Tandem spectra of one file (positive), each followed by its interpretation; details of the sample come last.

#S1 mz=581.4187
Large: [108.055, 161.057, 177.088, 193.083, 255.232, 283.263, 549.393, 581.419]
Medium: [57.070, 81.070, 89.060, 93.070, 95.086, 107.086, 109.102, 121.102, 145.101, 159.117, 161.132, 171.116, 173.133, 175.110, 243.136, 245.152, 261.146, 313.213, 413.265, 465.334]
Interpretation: By mass alone: 173.133 C13H17+, 161.132 C12H17+, 159.117 C12H15+, 145.101 C11H13+, 109.102 C8H13+, 107.086 C8H11+, 95.086 C7H11+, 93.070 C7H9+, 89.060 C4H9O2+, 81.070 C6H9+, 57.070 C4H9+. tR 461 s.

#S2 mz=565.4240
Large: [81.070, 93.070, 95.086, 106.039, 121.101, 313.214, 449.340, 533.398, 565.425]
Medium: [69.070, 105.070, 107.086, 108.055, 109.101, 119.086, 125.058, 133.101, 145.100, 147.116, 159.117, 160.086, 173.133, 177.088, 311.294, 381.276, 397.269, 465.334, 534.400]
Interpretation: By mass alone: 173.133 C13H17+, 159.117 C12H15+, 119.086 C9H11+, 109.101 C8H13+, 107.086 C8H11+, 105.070 C8H9+, 95.086 C7H11+, 93.070 C7H9+, 81.070 C6H9+, 69.070 C5H9+. tR 462 s.

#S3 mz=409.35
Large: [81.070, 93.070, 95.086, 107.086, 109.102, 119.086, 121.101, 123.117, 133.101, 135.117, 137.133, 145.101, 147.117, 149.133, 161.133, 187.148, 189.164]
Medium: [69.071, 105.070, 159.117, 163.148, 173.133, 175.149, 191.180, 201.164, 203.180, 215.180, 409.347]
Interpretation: By mass alone: 173.133 C13H17+, 163.148 C12H19+, 161.133 C12H17+, 159.117 C12H15+, 149.133 C11H17+, 147.117 C11H15+, 145.101 C11H13+, 137.133 C10H17+, 123.117 C9H15+, 119.086 C9H11+, 109.102 C8H13+, 107.086 C8H11+, 105.070 C8H9+, 95.086 C7H11+, 93.070 C7H9+, 81.070 C6H9+, 69.071 C5H9+. tR 460 s.

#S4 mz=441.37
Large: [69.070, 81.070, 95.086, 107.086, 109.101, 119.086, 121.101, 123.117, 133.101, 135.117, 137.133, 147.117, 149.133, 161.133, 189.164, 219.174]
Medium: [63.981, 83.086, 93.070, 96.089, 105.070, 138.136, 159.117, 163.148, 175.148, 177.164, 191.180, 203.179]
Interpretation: By mass alone: 163.148 C12H19+, 161.133 C12H17+, 159.117 C12H15+, 149.133 C11H17+, 147.117 C11H15+, 137.133 C10H17+, 123.117 C9H15+, 119.086 C9H11+, 109.101 C8H13+, 107.086 C8H11+, 105.070 C8H9+, 95.086 C7H11+, 93.070 C7H9+, 83.086 C6H11+, 81.070 C6H9+, 69.070 C5H9+. tR 461 s.

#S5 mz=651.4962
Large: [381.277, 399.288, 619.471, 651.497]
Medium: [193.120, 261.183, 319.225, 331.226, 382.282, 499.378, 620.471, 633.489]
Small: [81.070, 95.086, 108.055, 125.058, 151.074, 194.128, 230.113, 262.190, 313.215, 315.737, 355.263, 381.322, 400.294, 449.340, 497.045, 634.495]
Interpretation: By mass alone: 81.070 C6H9+. tR 462 s.

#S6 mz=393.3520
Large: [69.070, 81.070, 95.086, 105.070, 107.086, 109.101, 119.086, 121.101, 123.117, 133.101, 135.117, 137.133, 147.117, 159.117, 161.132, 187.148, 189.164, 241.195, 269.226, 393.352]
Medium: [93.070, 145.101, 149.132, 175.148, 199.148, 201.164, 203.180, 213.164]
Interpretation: By mass alone: 161.132 C12H17+, 159.117 C12H15+, 149.132 C11H17+, 147.117 C11H15+, 145.101 C11H13+, 137.133 C10H17+, 123.117 C9H15+, 119.086 C9H11+, 109.101 C8H13+, 107.086 C8H11+, 105.070 C8H9+, 95.086 C7H11+, 93.070 C7H9+, 81.070 C6H9+, 69.070 C5H9+. tR 460 s.

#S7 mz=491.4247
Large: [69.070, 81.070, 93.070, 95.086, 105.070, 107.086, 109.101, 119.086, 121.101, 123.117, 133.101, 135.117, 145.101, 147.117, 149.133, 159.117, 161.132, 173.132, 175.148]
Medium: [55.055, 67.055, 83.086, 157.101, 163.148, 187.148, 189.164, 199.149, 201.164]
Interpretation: By mass alone: 173.132 C13H17+, 163.148 C12H19+, 161.132 C12H17+, 159.117 C12H15+, 157.101 C12H13+, 149.133 C11H17+, 147.117 C11H15+, 145.101 C11H13+, 123.117 C9H15+, 119.086 C9H11+, 109.101 C8H13+, 107.086 C8H11+, 105.070 C8H9+, 95.086 C7H11+, 93.070 C7H9+, 83.086 C6H11+, 81.070 C6H9+, 69.070 C5H9+, 67.055 C5H7+, 55.055 C4H7+. tR 461 s.

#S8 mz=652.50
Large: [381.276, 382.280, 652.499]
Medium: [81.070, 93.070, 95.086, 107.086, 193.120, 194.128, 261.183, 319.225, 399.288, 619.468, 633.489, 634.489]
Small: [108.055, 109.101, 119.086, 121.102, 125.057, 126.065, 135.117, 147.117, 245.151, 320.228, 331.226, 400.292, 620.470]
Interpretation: By mass alone: 109.101 C8H13+, 107.086 C8H11+, 95.086 C7H11+, 93.070 C7H9+, 81.070 C6H9+. tR 461 s.

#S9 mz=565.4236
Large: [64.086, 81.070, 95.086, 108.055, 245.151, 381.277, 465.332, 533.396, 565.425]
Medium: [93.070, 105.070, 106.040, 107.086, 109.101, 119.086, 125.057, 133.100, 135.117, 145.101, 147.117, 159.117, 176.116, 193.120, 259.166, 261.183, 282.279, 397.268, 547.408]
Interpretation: By mass alone: 159.117 C12H15+, 147.117 C11H15+, 145.101 C11H13+, 119.086 C9H11+, 109.101 C8H13+, 107.086 C8H11+, 106.040 C5H4N3+, 105.070 C8H9+, 95.086 C7H11+, 93.070 C7H9+, 81.070 C6H9+. tR 459 s.

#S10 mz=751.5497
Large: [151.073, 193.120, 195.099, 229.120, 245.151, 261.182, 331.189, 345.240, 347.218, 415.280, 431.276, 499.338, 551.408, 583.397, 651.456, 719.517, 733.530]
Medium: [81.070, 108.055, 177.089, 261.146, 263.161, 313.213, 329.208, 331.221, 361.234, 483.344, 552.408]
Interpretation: By mass alone: 81.070 C6H9+. tR 463 s.

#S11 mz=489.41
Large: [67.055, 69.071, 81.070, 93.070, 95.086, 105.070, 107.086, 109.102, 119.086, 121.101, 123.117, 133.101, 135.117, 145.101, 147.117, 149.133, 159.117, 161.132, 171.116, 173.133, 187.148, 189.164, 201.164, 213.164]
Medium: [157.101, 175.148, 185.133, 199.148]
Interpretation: By mass alone: 173.133 C13H17+, 161.132 C12H17+, 159.117 C12H15+, 157.101 C12H13+, 149.133 C11H17+, 147.117 C11H15+, 145.101 C11H13+, 123.117 C9H15+, 119.086 C9H11+, 109.102 C8H13+, 107.086 C8H11+, 105.070 C8H9+, 95.086 C7H11+, 93.070 C7H9+, 81.070 C6H9+, 69.071 C5H9+, 67.055 C5H7+. tR 461 s.

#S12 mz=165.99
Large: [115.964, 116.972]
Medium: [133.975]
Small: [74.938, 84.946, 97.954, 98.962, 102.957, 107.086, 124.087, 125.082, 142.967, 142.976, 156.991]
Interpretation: Likely inorganic or metal-containing ion. Confidence 0.80. tR 462 s.

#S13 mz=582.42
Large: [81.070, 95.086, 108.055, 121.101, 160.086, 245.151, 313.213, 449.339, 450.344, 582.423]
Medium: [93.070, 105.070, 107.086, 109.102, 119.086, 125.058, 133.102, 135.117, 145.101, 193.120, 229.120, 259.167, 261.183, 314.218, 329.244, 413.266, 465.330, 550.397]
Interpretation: By mass alone: 145.101 C11H13+, 119.086 C9H11+, 109.102 C8H13+, 107.086 C8H11+, 105.070 C8H9+, 95.086 C7H11+, 93.070 C7H9+, 81.070 C6H9+. tR 459 s.

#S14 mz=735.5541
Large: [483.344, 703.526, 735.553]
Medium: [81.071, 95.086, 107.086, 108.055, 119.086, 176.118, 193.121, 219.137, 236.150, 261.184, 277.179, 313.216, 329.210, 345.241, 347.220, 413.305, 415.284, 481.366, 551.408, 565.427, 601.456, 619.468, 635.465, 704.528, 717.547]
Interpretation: By mass alone: 119.086 C9H11+, 108.055 C5H6N3+, 107.086 C8H11+, 95.086 C7H11+, 81.071 C6H9+. tR 462 s.

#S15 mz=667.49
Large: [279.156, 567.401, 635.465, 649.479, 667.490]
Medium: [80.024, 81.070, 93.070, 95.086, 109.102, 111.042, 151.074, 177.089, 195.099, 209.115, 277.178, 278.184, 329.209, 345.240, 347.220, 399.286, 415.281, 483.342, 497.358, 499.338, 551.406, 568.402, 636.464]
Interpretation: By mass alone: 109.102 C8H13+, 95.086 C7H11+, 93.070 C7H9+, 81.070 C6H9+. tR 460 s.

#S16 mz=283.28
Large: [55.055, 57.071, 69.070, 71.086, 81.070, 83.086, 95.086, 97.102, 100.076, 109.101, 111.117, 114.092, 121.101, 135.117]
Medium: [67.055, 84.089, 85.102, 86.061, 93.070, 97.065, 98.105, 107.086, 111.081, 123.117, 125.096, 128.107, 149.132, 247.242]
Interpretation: By mass alone: 83.086 C6H11+, 81.070 C6H9+, 71.086 C5H11+, 69.070 C5H9+, 67.055 C5H7+, 57.071 C4H9+, 55.055 C4H7+. tR 462 s.

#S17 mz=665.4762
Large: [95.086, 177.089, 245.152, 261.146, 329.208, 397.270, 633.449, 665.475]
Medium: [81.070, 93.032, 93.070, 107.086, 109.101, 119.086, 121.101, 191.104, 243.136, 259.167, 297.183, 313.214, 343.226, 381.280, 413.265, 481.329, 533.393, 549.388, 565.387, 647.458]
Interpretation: By mass alone: 119.086 C9H11+, 109.101 C8H13+, 107.086 C8H11+, 95.086 C7H11+, 93.070 C7H9+, 81.070 C6H9+. tR 460 s.

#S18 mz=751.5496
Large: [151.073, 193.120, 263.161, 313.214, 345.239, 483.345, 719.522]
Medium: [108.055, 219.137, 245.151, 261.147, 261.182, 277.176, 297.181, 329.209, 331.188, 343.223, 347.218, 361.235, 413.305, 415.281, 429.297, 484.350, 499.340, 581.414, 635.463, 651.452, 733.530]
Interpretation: Unknown. tR 460 s.

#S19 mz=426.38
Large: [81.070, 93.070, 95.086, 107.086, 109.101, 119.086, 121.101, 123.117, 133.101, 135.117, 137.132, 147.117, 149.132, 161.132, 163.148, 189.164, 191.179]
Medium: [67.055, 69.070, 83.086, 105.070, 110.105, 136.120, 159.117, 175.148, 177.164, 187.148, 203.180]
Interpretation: By mass alone: 163.148 C12H19+, 161.132 C12H17+, 159.117 C12H15+, 149.132 C11H17+, 147.117 C11H15+, 137.132 C10H17+, 123.117 C9H15+, 119.086 C9H11+, 109.101 C8H13+, 107.086 C8H11+, 105.070 C8H9+, 95.086 C7H11+, 93.070 C7H9+, 83.086 C6H11+, 81.070 C6H9+, 69.070 C5H9+, 67.055 C5H7+. tR 459 s.

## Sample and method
Species: Euphorbiaceae
Mass spectrometer: Q-Exactive Plus
Preparation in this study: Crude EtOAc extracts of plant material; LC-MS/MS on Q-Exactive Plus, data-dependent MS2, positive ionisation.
Extract: ethyl acetate
Method: Q-Exactive Plus, ddMS2, positive mode
Setting: New Caledonia
Material: plant crude extract
Study: New Caledonian Euphorbiaceae part2
